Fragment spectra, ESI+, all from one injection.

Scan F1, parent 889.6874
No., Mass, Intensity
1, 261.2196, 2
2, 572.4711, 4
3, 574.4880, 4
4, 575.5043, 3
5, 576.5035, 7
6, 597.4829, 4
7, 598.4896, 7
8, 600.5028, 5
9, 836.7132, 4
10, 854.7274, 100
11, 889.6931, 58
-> Ion formula C55H94NaO7+; adduct and structure open. This ion alone may not settle the call. Some main peaks are unassigned, so the spectrum may be mixed. RT 539 s.

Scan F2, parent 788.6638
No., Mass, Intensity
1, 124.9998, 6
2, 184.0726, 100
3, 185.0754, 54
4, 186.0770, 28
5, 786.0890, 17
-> Ion formula probably C44H91N3O6P+. This ion alone may not settle the call. (p = 0.76). RT 417 s.
Peaks: 124.9998 = C2H6O4P+

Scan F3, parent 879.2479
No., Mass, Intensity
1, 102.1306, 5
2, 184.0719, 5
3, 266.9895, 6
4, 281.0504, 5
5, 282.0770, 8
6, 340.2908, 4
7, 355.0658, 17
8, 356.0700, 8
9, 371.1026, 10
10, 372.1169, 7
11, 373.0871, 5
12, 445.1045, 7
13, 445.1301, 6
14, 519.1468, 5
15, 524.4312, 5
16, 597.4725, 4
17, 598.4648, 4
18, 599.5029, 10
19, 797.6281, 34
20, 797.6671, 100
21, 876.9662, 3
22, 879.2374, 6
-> Reads as siloxane background ion. A better scan would help confirm this. (p = 0.93). RT 592 s.

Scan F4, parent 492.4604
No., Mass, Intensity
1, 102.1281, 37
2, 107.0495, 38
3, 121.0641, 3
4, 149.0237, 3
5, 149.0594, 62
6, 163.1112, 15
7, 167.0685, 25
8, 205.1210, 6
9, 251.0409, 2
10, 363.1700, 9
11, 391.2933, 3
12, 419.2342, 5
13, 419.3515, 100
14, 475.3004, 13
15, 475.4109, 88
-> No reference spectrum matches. No confident formula. By mass alone: 107.0495 C7H7O+, 102.1281 C6H16N+. RT 492 s.

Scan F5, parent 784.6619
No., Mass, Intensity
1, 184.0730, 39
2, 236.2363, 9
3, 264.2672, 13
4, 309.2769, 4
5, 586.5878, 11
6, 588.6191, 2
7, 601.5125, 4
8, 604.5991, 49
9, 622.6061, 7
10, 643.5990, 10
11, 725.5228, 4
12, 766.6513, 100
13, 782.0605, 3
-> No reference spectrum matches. No confident formula. Losses from the precursor: H2O to 766.6513, C6H12O6 to 604.5991. RT 475 s.

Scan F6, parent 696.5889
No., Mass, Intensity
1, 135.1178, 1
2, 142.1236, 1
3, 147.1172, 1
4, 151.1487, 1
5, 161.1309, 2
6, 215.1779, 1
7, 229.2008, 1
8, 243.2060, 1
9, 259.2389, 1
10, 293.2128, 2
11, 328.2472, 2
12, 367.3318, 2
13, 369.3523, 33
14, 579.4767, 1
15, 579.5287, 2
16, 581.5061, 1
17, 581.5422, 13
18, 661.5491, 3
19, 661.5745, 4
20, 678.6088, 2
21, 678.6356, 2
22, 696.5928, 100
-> Ion formula probably C45H78NO4+. (p = 0.62). RT 488 s.
Peaks: 328.2472 = C18H34NO4+; 369.3523 = C27H45+; 581.5061 = C43H65+; 661.5745 = C45H75NO2+•; 696.5928 = C45H78NO4+ precursor

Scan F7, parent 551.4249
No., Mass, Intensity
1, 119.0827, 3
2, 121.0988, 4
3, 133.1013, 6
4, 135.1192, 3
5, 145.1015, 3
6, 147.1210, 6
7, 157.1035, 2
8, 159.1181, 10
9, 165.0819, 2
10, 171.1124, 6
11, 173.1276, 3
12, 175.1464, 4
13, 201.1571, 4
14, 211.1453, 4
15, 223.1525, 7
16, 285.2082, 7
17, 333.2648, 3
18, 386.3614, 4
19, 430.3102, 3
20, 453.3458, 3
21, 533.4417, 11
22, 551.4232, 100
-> Ion formula C40H55O+; adduct and structure open. RT 282 s.

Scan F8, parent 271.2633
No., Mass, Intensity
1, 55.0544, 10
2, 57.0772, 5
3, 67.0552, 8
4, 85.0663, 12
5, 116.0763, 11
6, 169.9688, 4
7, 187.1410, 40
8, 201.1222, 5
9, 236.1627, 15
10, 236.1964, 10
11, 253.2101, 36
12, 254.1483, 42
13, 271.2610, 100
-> Ion formula probably C17H35O2+. A better scan would help confirm this. RT 192 s.

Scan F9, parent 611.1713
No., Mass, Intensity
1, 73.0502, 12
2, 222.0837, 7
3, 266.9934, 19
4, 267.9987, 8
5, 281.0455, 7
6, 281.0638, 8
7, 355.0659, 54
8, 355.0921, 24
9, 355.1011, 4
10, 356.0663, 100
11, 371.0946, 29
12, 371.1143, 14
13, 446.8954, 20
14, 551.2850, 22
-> Reads as siloxane background ion. A better scan would help confirm this. (p = 0.90). RT 238 s.

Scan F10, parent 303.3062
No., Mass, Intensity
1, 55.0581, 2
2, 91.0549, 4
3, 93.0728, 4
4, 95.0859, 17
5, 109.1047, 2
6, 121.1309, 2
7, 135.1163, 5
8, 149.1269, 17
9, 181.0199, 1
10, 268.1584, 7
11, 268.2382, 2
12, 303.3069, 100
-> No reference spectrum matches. No confident formula. By mass alone: 135.1163 C10H15+, 95.0859 C7H11+, 91.0549 C7H7+. Commonly read as 91.0549 (benzyl or tropylium), though other structures fit. RT 269 s.

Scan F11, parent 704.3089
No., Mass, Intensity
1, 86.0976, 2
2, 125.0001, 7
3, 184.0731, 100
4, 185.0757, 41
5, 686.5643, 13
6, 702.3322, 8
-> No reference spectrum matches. No confident formula. RT 349 s.

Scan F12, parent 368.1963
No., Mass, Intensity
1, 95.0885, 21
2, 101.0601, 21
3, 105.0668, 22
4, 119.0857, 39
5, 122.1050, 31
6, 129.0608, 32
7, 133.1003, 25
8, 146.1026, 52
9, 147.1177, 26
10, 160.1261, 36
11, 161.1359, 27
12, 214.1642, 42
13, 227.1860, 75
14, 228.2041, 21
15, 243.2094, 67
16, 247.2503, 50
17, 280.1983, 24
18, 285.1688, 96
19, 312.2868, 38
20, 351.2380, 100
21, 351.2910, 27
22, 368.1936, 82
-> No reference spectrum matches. No confident formula. By mass alone: 147.1177 C11H15+, 119.0857 C9H11+, 101.0601 C5H9O2+. RT 635 s.

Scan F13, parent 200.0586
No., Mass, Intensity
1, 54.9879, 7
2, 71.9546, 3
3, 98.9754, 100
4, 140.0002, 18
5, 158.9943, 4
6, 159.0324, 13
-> Likely calcium adduct ion: CaC7H14NO3+. (p = 0.58). RT 234 s.

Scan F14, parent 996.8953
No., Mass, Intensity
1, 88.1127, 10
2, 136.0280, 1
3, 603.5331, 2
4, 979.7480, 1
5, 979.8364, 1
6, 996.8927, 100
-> Ion formula probably C64H118NO6+. Class: Glycerolipids. (p = 0.90). RT 634 s.
Peaks: 603.5331 = C39H71O4+; 996.8927 = C64H118NO6+ precursor

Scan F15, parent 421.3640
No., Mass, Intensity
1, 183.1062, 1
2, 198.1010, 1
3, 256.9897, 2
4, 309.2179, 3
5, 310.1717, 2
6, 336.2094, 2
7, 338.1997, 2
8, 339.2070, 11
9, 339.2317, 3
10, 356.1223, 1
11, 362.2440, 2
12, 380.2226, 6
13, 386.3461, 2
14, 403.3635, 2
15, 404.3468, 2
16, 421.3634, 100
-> Ion formula probably C25H50NaO3+. This ion alone may not settle the call. RT 193 s.

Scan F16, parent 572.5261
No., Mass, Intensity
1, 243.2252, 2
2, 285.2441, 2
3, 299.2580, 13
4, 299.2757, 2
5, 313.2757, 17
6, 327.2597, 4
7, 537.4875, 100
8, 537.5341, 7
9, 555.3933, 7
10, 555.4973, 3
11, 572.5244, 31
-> Ion formula probably C34H70NO5+. RT 459 s.
Peaks: 299.2580 = C18H35O3+; 313.2757 = C22H35N+•; 537.4875 = C34H65O4+; 572.5244 = C34H70NO5+ precursor

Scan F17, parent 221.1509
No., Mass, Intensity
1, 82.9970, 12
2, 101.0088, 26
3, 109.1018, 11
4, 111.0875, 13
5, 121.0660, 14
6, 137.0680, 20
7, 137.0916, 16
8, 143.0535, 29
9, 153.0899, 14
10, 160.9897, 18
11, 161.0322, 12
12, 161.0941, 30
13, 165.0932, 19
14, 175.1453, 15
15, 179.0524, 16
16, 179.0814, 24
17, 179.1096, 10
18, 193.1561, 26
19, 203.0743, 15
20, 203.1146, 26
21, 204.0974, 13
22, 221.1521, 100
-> Ion formula probably C12H22NaO2+. RT 239 s.

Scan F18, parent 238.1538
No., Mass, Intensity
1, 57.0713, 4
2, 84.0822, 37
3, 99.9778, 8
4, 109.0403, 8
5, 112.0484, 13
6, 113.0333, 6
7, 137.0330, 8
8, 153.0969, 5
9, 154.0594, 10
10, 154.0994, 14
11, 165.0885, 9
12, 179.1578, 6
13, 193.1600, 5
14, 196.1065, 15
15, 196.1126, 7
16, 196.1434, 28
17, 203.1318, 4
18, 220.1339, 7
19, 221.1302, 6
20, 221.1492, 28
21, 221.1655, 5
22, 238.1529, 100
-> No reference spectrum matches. No confident formula. Losses from the precursor: C2H2O to 196.1434, C3H6 to 196.1065. By mass alone: 113.0333 C4H5N2O2+. RT 234 s.

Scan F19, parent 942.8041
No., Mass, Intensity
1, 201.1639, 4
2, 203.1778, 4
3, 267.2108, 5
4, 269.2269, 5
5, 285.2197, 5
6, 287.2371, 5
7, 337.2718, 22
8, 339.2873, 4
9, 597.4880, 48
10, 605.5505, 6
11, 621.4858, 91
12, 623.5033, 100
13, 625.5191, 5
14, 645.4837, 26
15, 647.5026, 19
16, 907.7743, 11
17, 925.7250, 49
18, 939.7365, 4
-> Ion formula probably C57H109NNaO7+. This ion alone may not settle the call. RT 585 s.

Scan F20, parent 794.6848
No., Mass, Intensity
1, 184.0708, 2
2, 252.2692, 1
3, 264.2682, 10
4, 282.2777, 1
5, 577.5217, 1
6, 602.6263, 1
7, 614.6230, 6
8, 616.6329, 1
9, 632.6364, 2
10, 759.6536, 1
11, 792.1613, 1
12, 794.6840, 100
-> Ion formula probably C48H92NO7+. (p = 0.65). RT 503 s.
Peaks: 252.2692 = C17H34N+; 264.2682 = C18H34N+; 282.2777 = C18H36NO+; 577.5217 = C37H69O4+; 602.6263 = C41H80NO+; 614.6230 = C42H80NO+; 632.6364 = C42H82NO2+; 759.6536 = C48H87O6+; 794.6840 = C48H92NO7+ precursor

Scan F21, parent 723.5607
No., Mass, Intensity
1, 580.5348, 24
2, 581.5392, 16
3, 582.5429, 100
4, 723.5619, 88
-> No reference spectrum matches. Tentative formulas, best first: C38H80N2O8P+ (95% of fragment height). Losses from the precursor: C2H8NO4P to 582.5429. RT 439 s.

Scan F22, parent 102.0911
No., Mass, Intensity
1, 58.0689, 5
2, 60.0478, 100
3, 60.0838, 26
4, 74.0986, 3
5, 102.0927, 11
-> Ion formula probably C5H12NO+. Some main peaks are unassigned, so the spectrum may be mixed. RT 443 s.

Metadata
Organism listed for the study: Homo sapiens
Title: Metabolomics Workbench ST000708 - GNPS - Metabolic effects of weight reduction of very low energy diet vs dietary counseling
